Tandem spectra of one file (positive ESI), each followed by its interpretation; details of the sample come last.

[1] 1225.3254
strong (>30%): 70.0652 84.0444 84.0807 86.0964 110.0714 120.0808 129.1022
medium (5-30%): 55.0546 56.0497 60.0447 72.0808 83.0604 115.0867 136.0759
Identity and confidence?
Small ions: 136.0759 C8H10NO+, 115.0867 C5H11N2O+, 110.0714 C5H8N3+, 86.0964 C5H12N+, 84.0807 C5H10N+, 84.0444 C4H6NO+, 83.0604 C4H7N2+, 72.0808 C4H10N+, 70.0652 C4H8N+, 60.0447 C2H6NO+, 56.0497 C3H6N+, 55.0546 C4H7+. Possible markers: 136.0759 (tyrosine immonium), 110.0714 (histidine immonium), 86.0964 (leucine or isoleucine immonium). Retention 4.9 min.

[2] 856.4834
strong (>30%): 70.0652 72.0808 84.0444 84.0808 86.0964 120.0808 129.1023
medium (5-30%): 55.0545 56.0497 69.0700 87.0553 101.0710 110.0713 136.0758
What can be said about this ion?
Small ions: 136.0758 C8H10NO+, 110.0713 C5H8N3+, 101.0710 C4H9N2O+, 87.0553 C3H7N2O+, 86.0964 C5H12N+, 84.0808 C5H10N+, 84.0444 C4H6NO+, 72.0808 C4H10N+, 70.0652 C4H8N+, 69.0700 C5H9+, 56.0497 C3H6N+, 55.0545 C4H7+. Possible markers: 136.0758 (tyrosine immonium), 110.0713 (histidine immonium), 86.0964 (leucine or isoleucine immonium). Retention 4.9 min.

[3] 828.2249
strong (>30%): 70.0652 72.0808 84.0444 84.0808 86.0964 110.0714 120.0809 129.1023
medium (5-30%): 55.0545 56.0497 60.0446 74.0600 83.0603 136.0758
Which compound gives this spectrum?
Small ions: 136.0758 C8H10NO+, 110.0714 C5H8N3+, 86.0964 C5H12N+, 84.0808 C5H10N+, 84.0444 C4H6NO+, 83.0603 C4H7N2+, 74.0600 C3H8NO+, 72.0808 C4H10N+, 70.0652 C4H8N+, 60.0446 C2H6NO+, 56.0497 C3H6N+, 55.0545 C4H7+. Possible markers: 136.0758 (tyrosine immonium), 110.0714 (histidine immonium), 86.0964 (leucine or isoleucine immonium). Retention 4.9 min.

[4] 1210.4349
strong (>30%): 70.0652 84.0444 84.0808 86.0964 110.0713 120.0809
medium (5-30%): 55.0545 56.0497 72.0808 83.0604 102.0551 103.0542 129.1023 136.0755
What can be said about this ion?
Small ions: 136.0755 C8H10NO+, 110.0713 C5H8N3+, 103.0542 C8H7+, 102.0551 C4H8NO2+, 86.0964 C5H12N+, 84.0808 C5H10N+, 84.0444 C4H6NO+, 83.0604 C4H7N2+, 72.0808 C4H10N+, 70.0652 C4H8N+, 56.0497 C3H6N+, 55.0545 C4H7+. Possible markers: 136.0755 (tyrosine immonium), 110.0713 (histidine immonium), 86.0964 (leucine or isoleucine immonium). Retention 4.9 min.

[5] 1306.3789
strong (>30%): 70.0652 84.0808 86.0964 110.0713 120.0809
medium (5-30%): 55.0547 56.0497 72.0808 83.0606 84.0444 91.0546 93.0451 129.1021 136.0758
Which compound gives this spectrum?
Small ions: 136.0758 C8H10NO+, 110.0713 C5H8N3+, 93.0451 C5H5N2+, 91.0546 C7H7+, 86.0964 C5H12N+, 84.0808 C5H10N+, 84.0444 C4H6NO+, 83.0606 C4H7N2+, 72.0808 C4H10N+, 70.0652 C4H8N+, 56.0497 C3H6N+, 55.0547 C4H7+. Possible markers: 136.0758 (tyrosine immonium), 110.0713 (histidine immonium), 86.0964 (leucine or isoleucine immonium). Retention 4.9 min.

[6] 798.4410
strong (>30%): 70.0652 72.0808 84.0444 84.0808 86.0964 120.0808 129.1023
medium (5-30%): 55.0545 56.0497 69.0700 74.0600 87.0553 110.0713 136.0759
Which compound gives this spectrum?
Small ions: 136.0759 C8H10NO+, 110.0713 C5H8N3+, 87.0553 C3H7N2O+, 86.0964 C5H12N+, 84.0808 C5H10N+, 84.0444 C4H6NO+, 74.0600 C3H8NO+, 72.0808 C4H10N+, 70.0652 C4H8N+, 69.0700 C5H9+, 56.0497 C3H6N+, 55.0545 C4H7+. Possible markers: 136.0759 (tyrosine immonium), 110.0713 (histidine immonium), 86.0964 (leucine or isoleucine immonium). Retention 4.9 min.

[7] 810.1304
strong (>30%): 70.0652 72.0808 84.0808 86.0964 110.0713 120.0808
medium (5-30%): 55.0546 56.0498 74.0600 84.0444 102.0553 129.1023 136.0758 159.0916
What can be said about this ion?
Small ions: 159.0916 C10H11N2+, 136.0758 C8H10NO+, 110.0713 C5H8N3+, 102.0553 C4H8NO2+, 86.0964 C5H12N+, 84.0808 C5H10N+, 84.0444 C4H6NO+, 74.0600 C3H8NO+, 72.0808 C4H10N+, 70.0652 C4H8N+, 56.0498 C3H6N+, 55.0546 C4H7+. Possible markers: 136.0758 (tyrosine immonium), 110.0713 (histidine immonium), 86.0964 (leucine or isoleucine immonium). Retention 4.9 min.

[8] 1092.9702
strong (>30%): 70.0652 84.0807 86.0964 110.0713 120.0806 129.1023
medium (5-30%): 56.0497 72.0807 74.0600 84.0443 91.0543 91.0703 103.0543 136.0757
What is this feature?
Small ions: 136.0757 C8H10NO+, 110.0713 C5H8N3+, 103.0543 C8H7+, 91.0543 C7H7+, 86.0964 C5H12N+, 84.0807 C5H10N+, 84.0443 C4H6NO+, 74.0600 C3H8NO+, 72.0807 C4H10N+, 70.0652 C4H8N+, 56.0497 C3H6N+. Possible markers: 136.0757 (tyrosine immonium), 110.0713 (histidine immonium), 86.0964 (leucine or isoleucine immonium). Retention 4.9 min.

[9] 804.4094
strong (>30%): 70.0651 [C4H8N+] 72.0808 [C4H10N+] 84.0444 [C4H6NO+] 84.0808 [C5H10N+] 86.0964 [C5H12N+] 110.0714 [C5H8N3+] 120.0808
medium (5-30%): 55.0545 [C4H7+] 56.0497 [C3H6N+] 91.0543 [C7H7+] 102.0552 [C4H8NO2+] 129.1023 136.0759 [C8H10NO+] 159.0916 [C10H11N2+]
Best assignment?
Best ion formula, uncertain: C38H58N7O12+. Retention 4.9 min.

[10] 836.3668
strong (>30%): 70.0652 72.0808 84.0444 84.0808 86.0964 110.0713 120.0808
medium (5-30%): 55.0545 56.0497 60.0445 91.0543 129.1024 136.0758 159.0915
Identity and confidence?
Small ions: 159.0915 C10H11N2+, 136.0758 C8H10NO+, 110.0713 C5H8N3+, 91.0543 C7H7+, 86.0964 C5H12N+, 84.0808 C5H10N+, 84.0444 C4H6NO+, 72.0808 C4H10N+, 70.0652 C4H8N+, 60.0445 C2H6NO+, 56.0497 C3H6N+, 55.0545 C4H7+. Possible markers: 136.0758 (tyrosine immonium), 110.0713 (histidine immonium), 86.0964 (leucine or isoleucine immonium). Retention 4.9 min.

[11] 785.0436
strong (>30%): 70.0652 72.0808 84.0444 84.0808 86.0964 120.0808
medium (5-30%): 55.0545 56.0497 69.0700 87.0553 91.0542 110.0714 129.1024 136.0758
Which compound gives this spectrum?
Small ions: 136.0758 C8H10NO+, 110.0714 C5H8N3+, 91.0542 C7H7+, 87.0553 C3H7N2O+, 86.0964 C5H12N+, 84.0808 C5H10N+, 84.0444 C4H6NO+, 72.0808 C4H10N+, 70.0652 C4H8N+, 69.0700 C5H9+, 56.0497 C3H6N+, 55.0545 C4H7+. Possible markers: 136.0758 (tyrosine immonium), 110.0714 (histidine immonium), 86.0964 (leucine or isoleucine immonium). Retention 4.9 min.

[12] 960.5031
strong (>30%): 70.0652 [C4H8N+] 84.0808 [C5H10N+] 86.0964 [C5H12N+] 110.0714 [C5H8N3+] 120.0808
medium (5-30%): 55.0545 [C4H7+] 56.0497 [C3H6N+] 72.0808 [C4H10N+] 84.0444 [C4H6NO+] 91.0541 [C7H7+] 129.1023 130.0653 [C9H8N+] 136.0758 [C8H10NO+] 159.0916 [C10H11N2+]
What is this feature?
Best ion formula, uncertain: C48H71N7NaO12+. This ion alone may not settle the call. Retention 4.9 min.

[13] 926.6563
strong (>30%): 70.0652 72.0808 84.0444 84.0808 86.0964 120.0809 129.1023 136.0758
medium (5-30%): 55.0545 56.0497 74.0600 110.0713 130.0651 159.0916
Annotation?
Small ions: 159.0916 C10H11N2+, 136.0758 C8H10NO+, 130.0651 C9H8N+, 110.0713 C5H8N3+, 86.0964 C5H12N+, 84.0808 C5H10N+, 84.0444 C4H6NO+, 74.0600 C3H8NO+, 72.0808 C4H10N+, 70.0652 C4H8N+, 56.0497 C3H6N+, 55.0545 C4H7+. Possible markers: 136.0758 (tyrosine immonium), 110.0713 (histidine immonium), 86.0964 (leucine or isoleucine immonium). Retention 5.0 min.

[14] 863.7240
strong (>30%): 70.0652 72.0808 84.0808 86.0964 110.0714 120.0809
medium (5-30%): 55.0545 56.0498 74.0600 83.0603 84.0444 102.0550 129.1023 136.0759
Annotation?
Small ions: 136.0759 C8H10NO+, 110.0714 C5H8N3+, 102.0550 C4H8NO2+, 86.0964 C5H12N+, 84.0808 C5H10N+, 84.0444 C4H6NO+, 83.0603 C4H7N2+, 74.0600 C3H8NO+, 72.0808 C4H10N+, 70.0652 C4H8N+, 56.0498 C3H6N+, 55.0545 C4H7+. Possible markers: 110.0714 (histidine immonium), 86.0964 (leucine or isoleucine immonium), 84.0808 (lysine or pipecolate immonium). Retention 5.0 min.

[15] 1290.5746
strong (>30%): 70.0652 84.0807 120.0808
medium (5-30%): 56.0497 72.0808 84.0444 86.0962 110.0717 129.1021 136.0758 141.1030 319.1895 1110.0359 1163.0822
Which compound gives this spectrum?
Small ions: 136.0758 C8H10NO+, 86.0962 C5H12N+, 84.0807 C5H10N+, 84.0444 C4H6NO+, 72.0808 C4H10N+, 70.0652 C4H8N+, 56.0497 C3H6N+. Possible markers: 86.0962 (leucine or isoleucine immonium), 84.0807 (lysine or pipecolate immonium), 70.0652 (proline immonium). Retention 5.0 min.

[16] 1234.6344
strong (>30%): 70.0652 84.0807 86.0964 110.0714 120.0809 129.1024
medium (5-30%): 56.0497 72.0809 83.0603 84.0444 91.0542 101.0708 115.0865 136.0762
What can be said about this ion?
Small ions: 136.0762 C8H10NO+, 115.0865 C5H11N2O+, 110.0714 C5H8N3+, 101.0708 C4H9N2O+, 91.0542 C7H7+, 86.0964 C5H12N+, 84.0807 C5H10N+, 84.0444 C4H6NO+, 83.0603 C4H7N2+, 72.0809 C4H10N+, 70.0652 C4H8N+, 56.0497 C3H6N+. Possible markers: 136.0762 (tyrosine immonium), 110.0714 (histidine immonium), 86.0964 (leucine or isoleucine immonium). Retention 5.0 min.

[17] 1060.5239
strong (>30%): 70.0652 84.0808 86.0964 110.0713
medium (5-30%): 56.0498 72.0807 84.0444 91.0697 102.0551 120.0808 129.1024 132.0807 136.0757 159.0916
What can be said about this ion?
Small ions: 159.0916 C10H11N2+, 136.0757 C8H10NO+, 132.0807 C9H10N+, 110.0713 C5H8N3+, 102.0551 C4H8NO2+, 86.0964 C5H12N+, 84.0808 C5H10N+, 84.0444 C4H6NO+, 72.0807 C4H10N+, 70.0652 C4H8N+, 56.0498 C3H6N+. Possible markers: 110.0713 (histidine immonium), 86.0964 (leucine or isoleucine immonium), 84.0808 (lysine or pipecolate immonium). Retention 5.0 min.

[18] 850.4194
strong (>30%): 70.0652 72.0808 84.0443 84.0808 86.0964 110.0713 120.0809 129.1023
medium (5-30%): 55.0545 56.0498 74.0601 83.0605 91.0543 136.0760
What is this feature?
Small ions: 136.0760 C8H10NO+, 110.0713 C5H8N3+, 91.0543 C7H7+, 86.0964 C5H12N+, 84.0808 C5H10N+, 84.0443 C4H6NO+, 83.0605 C4H7N2+, 74.0601 C3H8NO+, 72.0808 C4H10N+, 70.0652 C4H8N+, 56.0498 C3H6N+, 55.0545 C4H7+. Possible markers: 136.0760 (tyrosine immonium), 110.0713 (histidine immonium), 86.0964 (leucine or isoleucine immonium). Retention 5.0 min.

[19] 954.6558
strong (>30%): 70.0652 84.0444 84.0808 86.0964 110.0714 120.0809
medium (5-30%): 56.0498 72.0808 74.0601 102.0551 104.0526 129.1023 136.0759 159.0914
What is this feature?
Small ions: 159.0914 C10H11N2+, 136.0759 C8H10NO+, 110.0714 C5H8N3+, 102.0551 C4H8NO2+, 86.0964 C5H12N+, 84.0808 C5H10N+, 84.0444 C4H6NO+, 74.0601 C3H8NO+, 72.0808 C4H10N+, 70.0652 C4H8N+, 56.0498 C3H6N+. Possible markers: 136.0759 (tyrosine immonium), 110.0714 (histidine immonium), 86.0964 (leucine or isoleucine immonium). Retention 5.0 min.

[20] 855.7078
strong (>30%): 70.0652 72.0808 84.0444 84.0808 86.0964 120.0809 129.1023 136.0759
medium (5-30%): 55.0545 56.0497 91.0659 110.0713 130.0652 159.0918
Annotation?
Small ions: 159.0918 C10H11N2+, 136.0759 C8H10NO+, 130.0652 C9H8N+, 110.0713 C5H8N3+, 86.0964 C5H12N+, 84.0808 C5H10N+, 84.0444 C4H6NO+, 72.0808 C4H10N+, 70.0652 C4H8N+, 56.0497 C3H6N+, 55.0545 C4H7+. Possible markers: 136.0759 (tyrosine immonium), 110.0713 (histidine immonium), 86.0964 (leucine or isoleucine immonium). Retention 5.0 min.

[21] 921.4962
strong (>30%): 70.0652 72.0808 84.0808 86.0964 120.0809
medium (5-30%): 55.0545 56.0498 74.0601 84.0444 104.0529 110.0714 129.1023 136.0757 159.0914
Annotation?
Small ions: 159.0914 C10H11N2+, 136.0757 C8H10NO+, 110.0714 C5H8N3+, 86.0964 C5H12N+, 84.0808 C5H10N+, 84.0444 C4H6NO+, 74.0601 C3H8NO+, 72.0808 C4H10N+, 70.0652 C4H8N+, 56.0498 C3H6N+, 55.0545 C4H7+. Possible markers: 136.0757 (tyrosine immonium), 110.0714 (histidine immonium), 86.0964 (leucine or isoleucine immonium). Retention 5.0 min.

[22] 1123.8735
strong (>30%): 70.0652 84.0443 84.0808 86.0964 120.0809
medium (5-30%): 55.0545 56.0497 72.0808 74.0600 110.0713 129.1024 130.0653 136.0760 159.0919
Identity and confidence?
Small ions: 159.0919 C10H11N2+, 136.0760 C8H10NO+, 130.0653 C9H8N+, 110.0713 C5H8N3+, 86.0964 C5H12N+, 84.0808 C5H10N+, 84.0443 C4H6NO+, 74.0600 C3H8NO+, 72.0808 C4H10N+, 70.0652 C4H8N+, 56.0497 C3H6N+, 55.0545 C4H7+. Possible markers: 159.0919 (tryptophan immonium), 136.0760 (tyrosine immonium), 110.0713 (histidine immonium). Retention 5.0 min.

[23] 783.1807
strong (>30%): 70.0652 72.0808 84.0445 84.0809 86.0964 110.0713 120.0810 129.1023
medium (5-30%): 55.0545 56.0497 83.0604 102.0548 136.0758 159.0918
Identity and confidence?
Small ions: 159.0918 C10H11N2+, 136.0758 C8H10NO+, 110.0713 C5H8N3+, 102.0548 C4H8NO2+, 86.0964 C5H12N+, 84.0809 C5H10N+, 84.0445 C4H6NO+, 83.0604 C4H7N2+, 72.0808 C4H10N+, 70.0652 C4H8N+, 56.0497 C3H6N+, 55.0545 C4H7+. Possible markers: 136.0758 (tyrosine immonium), 110.0713 (histidine immonium), 86.0964 (leucine or isoleucine immonium). Retention 5.0 min.

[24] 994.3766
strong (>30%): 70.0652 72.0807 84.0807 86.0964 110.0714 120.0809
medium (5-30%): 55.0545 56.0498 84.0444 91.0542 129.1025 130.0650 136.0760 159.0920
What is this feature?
Small ions: 159.0920 C10H11N2+, 136.0760 C8H10NO+, 130.0650 C9H8N+, 110.0714 C5H8N3+, 91.0542 C7H7+, 86.0964 C5H12N+, 84.0807 C5H10N+, 84.0444 C4H6NO+, 72.0807 C4H10N+, 70.0652 C4H8N+, 56.0498 C3H6N+, 55.0545 C4H7+. Possible markers: 136.0760 (tyrosine immonium), 110.0714 (histidine immonium), 86.0964 (leucine or isoleucine immonium). Retention 5.0 min.

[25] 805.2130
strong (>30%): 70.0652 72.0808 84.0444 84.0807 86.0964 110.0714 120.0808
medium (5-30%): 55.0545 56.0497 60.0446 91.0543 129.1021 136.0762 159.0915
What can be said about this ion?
Small ions: 159.0915 C10H11N2+, 136.0762 C8H10NO+, 110.0714 C5H8N3+, 91.0543 C7H7+, 86.0964 C5H12N+, 84.0807 C5H10N+, 84.0444 C4H6NO+, 72.0808 C4H10N+, 70.0652 C4H8N+, 60.0446 C2H6NO+, 56.0497 C3H6N+, 55.0545 C4H7+. Possible markers: 136.0762 (tyrosine immonium), 110.0714 (histidine immonium), 86.0964 (leucine or isoleucine immonium). Retention 5.1 min.

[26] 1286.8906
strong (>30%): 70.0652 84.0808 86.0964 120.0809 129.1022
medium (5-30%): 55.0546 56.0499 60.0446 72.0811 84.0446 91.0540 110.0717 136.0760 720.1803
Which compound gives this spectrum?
Small ions: 136.0760 C8H10NO+, 91.0540 C7H7+, 86.0964 C5H12N+, 84.0808 C5H10N+, 84.0446 C4H6NO+, 72.0811 C4H10N+, 70.0652 C4H8N+, 60.0446 C2H6NO+, 56.0499 C3H6N+, 55.0546 C4H7+. Possible markers: 136.0760 (tyrosine immonium), 86.0964 (leucine or isoleucine immonium), 84.0808 (lysine or pipecolate immonium). Retention 5.1 min.

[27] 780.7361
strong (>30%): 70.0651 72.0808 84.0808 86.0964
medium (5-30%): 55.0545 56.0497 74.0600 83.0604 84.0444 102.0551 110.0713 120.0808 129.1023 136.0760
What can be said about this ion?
Small ions: 136.0760 C8H10NO+, 110.0713 C5H8N3+, 102.0551 C4H8NO2+, 86.0964 C5H12N+, 84.0808 C5H10N+, 84.0444 C4H6NO+, 83.0604 C4H7N2+, 74.0600 C3H8NO+, 72.0808 C4H10N+, 70.0651 C4H8N+, 56.0497 C3H6N+, 55.0545 C4H7+. Possible markers: 110.0713 (histidine immonium), 86.0964 (leucine or isoleucine immonium), 84.0808 (lysine or pipecolate immonium). Retention 5.1 min.

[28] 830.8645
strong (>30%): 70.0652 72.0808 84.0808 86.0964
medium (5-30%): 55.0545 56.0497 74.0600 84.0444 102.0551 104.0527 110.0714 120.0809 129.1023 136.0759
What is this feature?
Small ions: 136.0759 C8H10NO+, 110.0714 C5H8N3+, 102.0551 C4H8NO2+, 86.0964 C5H12N+, 84.0808 C5H10N+, 84.0444 C4H6NO+, 74.0600 C3H8NO+, 72.0808 C4H10N+, 70.0652 C4H8N+, 56.0497 C3H6N+, 55.0545 C4H7+. Possible markers: 110.0714 (histidine immonium), 86.0964 (leucine or isoleucine immonium), 84.0808 (lysine or pipecolate immonium). Retention 5.1 min.

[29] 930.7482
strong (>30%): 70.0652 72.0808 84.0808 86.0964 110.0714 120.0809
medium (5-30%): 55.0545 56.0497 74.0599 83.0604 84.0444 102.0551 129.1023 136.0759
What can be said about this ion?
Small ions: 136.0759 C8H10NO+, 110.0714 C5H8N3+, 102.0551 C4H8NO2+, 86.0964 C5H12N+, 84.0808 C5H10N+, 84.0444 C4H6NO+, 83.0604 C4H7N2+, 74.0599 C3H8NO+, 72.0808 C4H10N+, 70.0652 C4H8N+, 56.0497 C3H6N+, 55.0545 C4H7+. Possible markers: 110.0714 (histidine immonium), 86.0964 (leucine or isoleucine immonium), 84.0808 (lysine or pipecolate immonium). Retention 5.1 min.

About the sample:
Organism: Mus musculus
Instrument: Q Exactive
This injection: material: liver; extract: 70% methanol
Study: BAAT knockout mouse metabolome
Keywords: Mouse, bile acid, BAAT
